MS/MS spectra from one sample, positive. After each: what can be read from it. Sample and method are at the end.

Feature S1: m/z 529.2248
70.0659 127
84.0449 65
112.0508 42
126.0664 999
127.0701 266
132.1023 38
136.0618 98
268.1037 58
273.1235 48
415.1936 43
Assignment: By mass alone: 136.0618 C5H6N5+, 126.0664 C5H8N3O+, 84.0449 C4H6NO+. No confident formula. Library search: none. Observed at 2.1 min.

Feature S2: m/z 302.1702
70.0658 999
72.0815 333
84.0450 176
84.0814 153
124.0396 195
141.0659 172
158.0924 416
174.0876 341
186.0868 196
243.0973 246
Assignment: Neutral losses: C3H9N to 243.0973. By mass alone: 174.0876 C6H12N3O3+, 158.0924 C6H12N3O2+, 141.0659 C6H9N2O2+, 124.0396 C6H6NO2+, 84.0814 C5H10N+. Commonly read as 84.0814 (lysine or pipecolate immonium), though other structures fit. No confident formula. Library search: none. Observed at 2.1 min.

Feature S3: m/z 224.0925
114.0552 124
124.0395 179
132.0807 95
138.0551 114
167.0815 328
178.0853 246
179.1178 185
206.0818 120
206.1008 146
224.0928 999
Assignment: Neutral losses: H2O to 206.0818. By mass alone: 138.0551 C7H8NO2+, 132.0807 C9H10N+, 124.0395 C6H6NO2+, 114.0552 C5H8NO2+. No confident formula. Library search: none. Observed at 2.1 min.

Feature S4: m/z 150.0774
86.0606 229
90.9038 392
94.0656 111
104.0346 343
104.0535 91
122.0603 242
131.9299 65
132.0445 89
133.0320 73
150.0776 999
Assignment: Likely formula C6H7N5 ([M+H]+, ion C6H8N5+). Observed at 2.1 min.

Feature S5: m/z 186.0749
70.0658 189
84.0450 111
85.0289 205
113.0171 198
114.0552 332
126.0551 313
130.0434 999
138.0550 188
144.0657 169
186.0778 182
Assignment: Neutral losses: C2H2O to 144.0657, C2H4O2 to 126.0551. By mass alone: 144.0657 C6H10NO3+, 138.0550 C7H8NO2+, 126.0551 C6H8NO2+, 114.0552 C5H8NO2+, 85.0289 C4H5O2+, 84.0450 C4H6NO+. No confident formula. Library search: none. Observed at 2.1 min.

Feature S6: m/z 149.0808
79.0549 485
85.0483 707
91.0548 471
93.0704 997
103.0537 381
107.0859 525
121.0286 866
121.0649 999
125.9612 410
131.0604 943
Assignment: No confident formula. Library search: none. Observed at 2.2 min.

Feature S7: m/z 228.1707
70.0659 157 C4H8N+ (loss of C7H14N2O2)
72.0815 142 C4H10N+ (loss of C7H12N2O2)
84.0814 181 C5H10N+ (loss of C6H12N2O2)
127.0868 174 C6H11N2O+ (loss of C5H11NO)
128.0708 163 C6H10NO2+ (loss of C5H12N2)
128.0904 183
137.1074 303 C8H13N2+ (loss of C3H9NO2)
183.1129 474 C9H15N2O2+ (loss of C2H7N)
184.1528 214
212.1476 999
Assignment: Composition C11H22N3O2+; not identified further. Likely class: Carboxylic acids and derivatives. A better scan would help confirm this. Observed at 2.2 min.

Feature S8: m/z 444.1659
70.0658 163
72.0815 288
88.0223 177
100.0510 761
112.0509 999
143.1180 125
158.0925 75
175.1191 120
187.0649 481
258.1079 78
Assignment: By mass alone: 158.0925 C6H12N3O2+, 143.1180 C7H15N2O+, 112.0509 C4H6N3O+, 100.0510 C3H6N3O+. No confident formula. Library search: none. Observed at 2.2 min.

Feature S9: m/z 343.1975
70.0659 608 C4H8N+
84.0814 287 C5H10N+
123.0443 332 C7H7O2+
136.0758 420 C8H10NO+
148.0755 437 C9H10NO+ (loss of C6H17N3O4)
165.0548 375 C9H9O3+ (loss of C6H18N4O2)
182.0813 316 C9H12NO3+ (loss of C6H15N3O2)
280.1180 472
308.1129 568
326.1232 999
Assignment: Ion formula probably C15H27N4O5+. This spectrum alone may not be enough to confirm it. Observed at 2.3 min.

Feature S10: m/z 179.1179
70.0659 223 C4H8N+ (loss of C6H7NO)
109.0763 154 C6H9N2+ (loss of C4H6O)
121.0650 137 C8H9O+ (loss of C2H6N2)
122.0683 272
135.0914 297 C8H11N2+ (loss of C2H4O)
137.1074 999 C8H13N2+ (loss of C2H2O)
153.0659 117
163.0856 247
164.0704 114
164.1070 148
Assignment: Ion formula probably C10H15N2O+. Observed at 2.3 min.

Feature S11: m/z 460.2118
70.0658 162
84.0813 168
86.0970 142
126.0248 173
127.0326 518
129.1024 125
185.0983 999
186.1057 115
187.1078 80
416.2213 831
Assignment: By mass alone: 129.1024 C6H13N2O+, 86.0970 C5H12N+, 84.0813 C5H10N+. Commonly read as 84.0813 (lysine or pipecolate immonium), though other structures fit. Ranked ion formulas (unconfirmed): C20H34N3O7S+ 0.13. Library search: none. Observed at 2.3 min.

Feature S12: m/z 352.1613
84.0814 370 C5H10N+
86.0969 69 C5H12N+
110.0717 231 C5H8N3+
130.0863 76 C6H12NO2+
134.0714 396 C7H8N3+
148.0617 157 C6H6N5+
205.0974 232 C11H13N2O2+ (loss of C4H9N3O3)
220.1194 999 C10H14N5O+ (loss of C5H8O4)
223.1077 83 C11H15N2O3+ (loss of C4H7N3O2)
293.1606 246 C14H21N4O3+ (loss of CHNO2)
Assignment: Likely formula C15H21N5O5 ([M+H]+, ion C15H22N5O5+). Likely class: Purine nucleosides. Observed at 2.5 min.

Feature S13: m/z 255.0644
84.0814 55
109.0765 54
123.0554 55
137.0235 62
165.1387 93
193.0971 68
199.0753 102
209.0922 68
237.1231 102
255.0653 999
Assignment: By mass alone: 123.0554 C6H7N2O+, 109.0765 C6H9N2+, 84.0814 C5H10N+. Commonly read as 84.0814 (lysine or pipecolate immonium), though other structures fit. No confident formula. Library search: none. Observed at 2.5 min.

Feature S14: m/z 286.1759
70.0658 810 C4H8N+
72.0815 293 C4H10N+
84.0814 451 C5H10N+
114.0917 236 C6H12NO+ (loss of C7H12N2O3)
117.1025 191 C5H13N2O+ (loss of C8H11NO3)
130.0865 256 C6H12NO2+ (loss of C7H12N2O2)
138.0220 999
147.1128 231 C6H15N2O2+ (loss of C7H9NO2)
184.0275 287
187.1077 247 C8H15N2O3+ (loss of C5H9NO)
Assignment: Likely formula C13H23N3O4 ([M+H]+, ion C13H24N3O4+). Likely class: Carboxylic acids and derivatives. Observed at 2.5 min.

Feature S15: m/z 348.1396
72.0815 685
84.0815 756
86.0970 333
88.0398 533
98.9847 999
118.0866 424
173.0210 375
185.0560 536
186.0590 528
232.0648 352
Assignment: By mass alone: 118.0866 C5H12NO2+, 88.0398 C3H6NO2+, 86.0970 C5H12N+. Commonly read as 86.0970 (leucine or isoleucine immonium), though other structures fit. No confident formula. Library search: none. Observed at 2.5 min.

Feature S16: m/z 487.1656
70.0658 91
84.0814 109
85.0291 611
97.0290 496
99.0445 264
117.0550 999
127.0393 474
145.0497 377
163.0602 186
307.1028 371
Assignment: Neutral losses: C6H12O6 to 307.1028, C12H20O10 to 163.0602. By mass alone: 163.0602 C6H11O5+, 145.0497 C6H9O4+, 127.0393 C6H7O3+, 117.0550 C5H9O3+, 99.0445 C5H7O2+, 97.0290 C5H5O2+, 84.0814 C5H10N+. Commonly read as 163.0602 (hexose oxonium), though other structures fit. No confident formula. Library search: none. Observed at 2.5 min.

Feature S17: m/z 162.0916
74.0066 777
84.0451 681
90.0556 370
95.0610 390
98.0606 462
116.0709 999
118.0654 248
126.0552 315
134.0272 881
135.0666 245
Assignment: Ion formula probably C10H12NO+. This spectrum alone may not be enough to confirm it. Observed at 2.6 min.

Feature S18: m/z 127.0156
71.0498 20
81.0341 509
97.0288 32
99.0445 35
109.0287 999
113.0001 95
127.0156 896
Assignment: Composition C2H8O4P+; not identified further. Some main peaks are unassigned, so the spectrum may be mixed. Observed at 2.6 min.

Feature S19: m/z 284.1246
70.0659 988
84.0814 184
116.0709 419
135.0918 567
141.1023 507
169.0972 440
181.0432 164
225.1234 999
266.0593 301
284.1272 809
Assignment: By mass alone: 169.0972 C8H13N2O2+, 141.1023 C7H13N2O+, 135.0918 C8H11N2+, 116.0709 C5H10NO2+. No confident formula. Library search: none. Observed at 2.6 min.

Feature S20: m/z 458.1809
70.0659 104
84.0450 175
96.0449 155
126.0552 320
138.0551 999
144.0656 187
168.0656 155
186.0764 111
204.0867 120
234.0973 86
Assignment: Ranked ion formulas (unconfirmed): C24H28NO8+ 0.85. If C24H28NO8+: assigned ions: 234.0973 C9H16NO6+, 204.0867 C8H14NO5+, 186.0764 C8H12NO4+, 168.0656 C8H10NO3+, 144.0656 C6H10NO3+, 138.0551 C7H8NO2+, 126.0552 C6H8NO2+, 96.0449 C5H6NO+, 84.0450 C4H6NO+, 70.0659 C4H8N+. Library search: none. Observed at 2.6 min.

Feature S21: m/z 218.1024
70.0659 261 C4H8N+ (loss of C5H8O5)
86.0607 807 C4H8NO+ (loss of C5H8O4)
87.0639 617
127.0950 399
130.0658 361
132.0447 334 C8H6NO+ (loss of CH10O4)
146.0601 999 C9H8NO+ (loss of H8O4)
155.0906 513
158.0600 352
201.0955 837
Assignment: Ion formula probably C9H16NO5+. Observed at 2.7 min.

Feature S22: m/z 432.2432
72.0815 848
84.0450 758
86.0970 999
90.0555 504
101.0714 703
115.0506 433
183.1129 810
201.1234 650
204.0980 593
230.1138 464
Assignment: By mass alone: 115.0506 C4H7N2O2+, 101.0714 C4H9N2O+, 90.0555 C3H8NO2+, 86.0970 C5H12N+, 84.0450 C4H6NO+. Commonly read as 86.0970 (leucine or isoleucine immonium), 84.0450 (glutamate or glutamine fragment), though other structures fit. No confident formula. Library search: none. Observed at 2.7 min.

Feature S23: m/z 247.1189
82.0532 111
82.0657 85 C5H8N+ (loss of C7H7N3O2)
84.0813 83 C5H10N+ (loss of C7H5N3O2)
102.0555 108 C4H8NO2+ (loss of C8H7N3)
110.0716 133 C5H8N3+ (loss of C7H7NO2)
139.0867 121 C7H11N2O+ (loss of C5H4N2O)
174.1026 149 C10H12N3+ (loss of C2H3NO2)
202.0975 85 C11H12N3O+ (loss of CH3NO)
219.1241 658 C11H15N4O+ (loss of CO)
247.1193 999 C12H15N4O2+ (precursor)
Assignment: Likely formula C12H14N4O2 ([M+H]+, ion C12H15N4O2+). Observed at 2.7 min.

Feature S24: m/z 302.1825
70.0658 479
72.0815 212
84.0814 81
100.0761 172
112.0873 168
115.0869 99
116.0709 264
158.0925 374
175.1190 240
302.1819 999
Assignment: By mass alone: 158.0925 C6H12N3O2+, 116.0709 C5H10NO2+, 115.0869 C5H11N2O+, 112.0873 C5H10N3+, 100.0761 C5H10NO+, 84.0814 C5H10N+. Commonly read as 84.0814 (lysine or pipecolate immonium), though other structures fit. No confident formula. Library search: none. Observed at 2.7 min.

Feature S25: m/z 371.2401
70.0659 67 C4H8N+
84.0813 27
118.0866 917 C5H12NO2+
167.1182 38
194.1290 74 C10H16N3O+ (loss of C6H15N3O3)
195.1129 527 C10H15N2O2+ (loss of C6H16N4O2)
237.1354 28
254.1612 999 C11H20N5O2+ (loss of C5H11NO2)
371.2393 70 C16H31N6O4+ (precursor)
Assignment: Tentatively Arg-Val-Pro, CC(C)C(NC(=O)C(N)CCCN=C(N)N)C(=O)N1CCCC1C(=O)O or a related isomer (C16H30N6O4, [M+H]+). Likely class: Carboxylic acids and derivatives. A better scan would help confirm this. Observed at 2.8 min.
Structure candidates for C16H30N6O4 [M+H]+, most likely first: Arg-Val-Pro, CC(C)C(NC(=O)C(N)CCCN=C(N)N)C(=O)N1CCCC1C(=O)O, p=0.65 | none of these, p=0.35

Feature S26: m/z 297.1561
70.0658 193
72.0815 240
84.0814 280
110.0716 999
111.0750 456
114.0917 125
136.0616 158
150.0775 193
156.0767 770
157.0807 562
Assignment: By mass alone: 156.0767 C6H10N3O2+, 150.0775 C6H8N5+, 136.0616 C5H6N5+, 114.0917 C6H12NO+, 110.0716 C5H8N3+, 84.0814 C5H10N+. Commonly read as 136.0616 (protonated adenine), 110.0716 (histidine immonium), 84.0814 (lysine or pipecolate immonium), though other structures fit. No confident formula. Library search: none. Observed at 2.8 min.

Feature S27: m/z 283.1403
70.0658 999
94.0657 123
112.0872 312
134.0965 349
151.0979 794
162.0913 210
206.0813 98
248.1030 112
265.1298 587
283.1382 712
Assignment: Neutral losses: H2O to 265.1298, H2O + NH3 to 248.1030, C5H8O4 to 151.0979. By mass alone: 162.0913 C10H12NO+, 151.0979 C7H11N4+, 134.0965 C9H12N+, 112.0872 C5H10N3+, 94.0657 C6H8N+. No confident formula. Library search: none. Observed at 2.9 min.

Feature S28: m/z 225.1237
70.0658 118 C4H8N+ (loss of C7H9NO3)
84.0450 81 C4H6NO+ (loss of C7H11NO2)
84.0813 63 C5H10N+ (loss of C6H7NO3)
130.0501 46 C5H8NO3+ (loss of C6H9N)
137.0709 46 C7H9N2O+ (loss of C4H8O2)
139.0866 144 C7H11N2O+ (loss of C4H6O2)
181.0970 67 C9H13N2O2+ (loss of C2H4O)
183.0765 47 C8H11N2O3+ (loss of C3H6)
185.0921 999 C8H13N2O3+ (loss of C3H4)
209.0921 111 C10H13N2O3+ (loss of CH4)
Assignment: Ion formula probably C11H17N2O3+. This ion alone may not settle the call. Observed at 2.9 min.

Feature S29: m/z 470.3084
70.0658 610 C4H8N+
72.0815 341 C4H10N+
115.0868 84 C5H11N2O+
140.0817 106 C6H10N3O+
158.0925 77 C6H12N3O2+
171.1495 125 C9H19N2O+
175.1192 202 C6H15N4O2+
255.1451 187 C11H19N4O3+
272.1713 127 C11H22N5O3+ (loss of C10H18N2O2)
470.3091 999 C21H40N7O5+ (precursor)
Assignment: Ion formula probably C21H40N7O5+. Observed at 3.0 min.
Structure candidates for C21H39N7O5 [M+H]+, most likely first: CC(C)C(N)C(=O)NC(C(=O)N1CCCC1C(=O)NC(CCCNC(=N)N)C(=O)O)C(C)C (in silico), p=0.08 | CC(C)C(N)C(=O)NC(C(=O)NC(CCCNC(=N)N)C(=O)N1CCCC1C(=O)O)C(C)C (in silico), p=0.05 | none of these, p=0.87

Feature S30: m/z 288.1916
72.0815 999 C4H10N+
73.0848 389
86.0970 81 C5H12N+
100.0763 96 C5H10NO+ (loss of C8H16N2O3)
120.0480 112
140.0707 89 C7H10NO2+ (loss of C6H16N2O2)
171.1492 216 C9H19N2O+ (loss of C4H7NO3)
172.1529 424
176.0919 437 C7H14NO4+ (loss of C6H12N2)
200.1478 226
Assignment: Likely formula C13H25N3O4 ([M+H]+, ion C13H26N3O4+). A better scan would help confirm this. Observed at 3.1 min.
Structure candidates for C13H25N3O4 [M+H]+, most likely first: Val-Val-Ala, CC(NC(=O)C(NC(=O)C(N)C(C)C)C(C)C)C(=O)O, p=0.24 | Val-Ala-Val, CC(NC(=O)C(N)C(C)C)C(=O)NC(C(=O)O)C(C)C, p=0.06 | none of these, p=0.70

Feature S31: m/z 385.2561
70.0659 999 C4H8N+
71.0692 175
84.0814 168 C5H10N+
97.0765 367 C5H9N2+
112.0873 149 C5H10N3+
143.0816 941 C6H11N2O2+
173.0924 162 C7H13N2O3+
175.1190 229 C6H15N4O2+
197.0380 346
264.0799 221
Assignment: Likely Ile-Pro-Arg, CCC(C)C(N)C(=O)N1CCCC1C(=O)NC(CCCN=C(N)N)C(=O)O or a close isomer (C17H32N6O4, [M+H]+). A better scan would help confirm this. Observed at 3.1 min.

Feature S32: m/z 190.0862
74.0607 999 C3H8NO+ (loss of C8H4O)
102.0555 380 C4H8NO2+ (loss of C7H4)
110.0718 282
120.0658 397
121.0484 183
146.0274 283
146.0603 216 C9H8NO+ (loss of C2H4O)
146.0812 304
146.0963 240 C10H12N+ (loss of CO2)
174.0763 190
Assignment: Likely formula C11H11NO2 ([M+H]+, ion C11H12NO2+). Observed at 3.1 min.

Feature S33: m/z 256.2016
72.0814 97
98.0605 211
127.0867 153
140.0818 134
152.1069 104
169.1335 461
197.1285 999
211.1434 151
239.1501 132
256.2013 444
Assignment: Neutral losses: C2H7N to 211.1434, C3H9N to 197.1285. By mass alone: 169.1335 C9H17N2O+, 152.1069 C9H14NO+, 140.0818 C6H10N3O+, 127.0867 C6H11N2O+, 98.0605 C5H8NO+. Ranked ion formulas (unconfirmed): C13H26N3O2+ 0.26. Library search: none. Observed at 3.1 min.

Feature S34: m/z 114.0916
71.0862 189 C5H11+ (loss of HNCO)
72.0814 352 C4H10N+ (loss of C2H2O)
79.0548 9
86.0606 23 C4H8NO+ (loss of C2H4)
91.0578 9
96.0812 22 C6H10N+ (loss of H2O)
97.0652 357 C6H9O+ (loss of NH3)
114.0916 999 C6H12NO+ (precursor)
Assignment: Likely formula C6H11NO ([M+H]+, ion C6H12NO+). Observed at 3.1 min.

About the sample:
Organism or sample type: Streptomyces cattleya
Mass spectrometer: Q Exactive
Genotype: wild type
Extract: methanol
Medium: R5A
Project: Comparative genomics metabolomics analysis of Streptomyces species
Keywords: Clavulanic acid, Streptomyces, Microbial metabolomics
